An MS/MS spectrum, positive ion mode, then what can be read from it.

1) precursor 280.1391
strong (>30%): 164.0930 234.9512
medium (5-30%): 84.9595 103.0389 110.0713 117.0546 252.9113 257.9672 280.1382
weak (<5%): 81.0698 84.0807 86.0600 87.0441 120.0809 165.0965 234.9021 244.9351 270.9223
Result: Low-mass fragments fit 164.0930 C7H10N5+, 117.0546 C5H9O3+, 110.0713 C5H8N3+, 103.0389 C4H7O3+. No formula scored well. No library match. Elutes at 1.0 min.

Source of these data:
Sample origin: Homo sapiens
MS platform: Q Exactive
Study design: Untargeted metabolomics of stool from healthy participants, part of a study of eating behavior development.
Clinical group: healthy
Material: stool
Method: C18 RP-UHPLC, Q Exactive, positive mode
Extract: ethanol-water (9:1)
Project: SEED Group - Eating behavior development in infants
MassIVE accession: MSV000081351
